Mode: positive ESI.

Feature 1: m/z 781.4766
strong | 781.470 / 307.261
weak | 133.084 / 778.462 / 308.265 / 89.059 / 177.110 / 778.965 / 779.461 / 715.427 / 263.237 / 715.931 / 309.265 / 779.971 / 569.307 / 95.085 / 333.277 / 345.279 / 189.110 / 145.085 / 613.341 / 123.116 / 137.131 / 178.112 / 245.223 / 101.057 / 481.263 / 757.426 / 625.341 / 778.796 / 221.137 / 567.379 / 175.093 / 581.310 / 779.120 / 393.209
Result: Tentative composition C42H69O13+. This scan alone may not settle the call. Eluted at 6.6 min.

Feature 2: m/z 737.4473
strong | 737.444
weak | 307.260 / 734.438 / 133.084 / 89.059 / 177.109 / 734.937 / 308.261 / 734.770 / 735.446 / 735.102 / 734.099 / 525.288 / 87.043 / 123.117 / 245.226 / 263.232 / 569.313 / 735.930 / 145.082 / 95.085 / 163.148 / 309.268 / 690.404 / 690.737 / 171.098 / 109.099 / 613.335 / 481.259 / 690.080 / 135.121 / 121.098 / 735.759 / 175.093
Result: Small ions: 163.148 C12H19+, 123.117 C9H15+, 95.085 C7H11+. Eluted at 6.6 min.

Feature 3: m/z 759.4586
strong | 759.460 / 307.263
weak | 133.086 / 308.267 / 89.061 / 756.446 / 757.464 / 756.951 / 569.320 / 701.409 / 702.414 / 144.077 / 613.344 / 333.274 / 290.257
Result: Small ions: 144.077 C5H10N3O2+, 133.086 C6H13O3+. Eluted at 6.5 min.

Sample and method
Source given for the study: Marine Sediment
MS platform: impact
Material: marine reef sediment
Method: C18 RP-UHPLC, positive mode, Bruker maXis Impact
Extract: 50% methanol
Dataset: SEED Sediment Samples Dec 2018
Keywords: Marine Sediment, Reef, Soil
Accession: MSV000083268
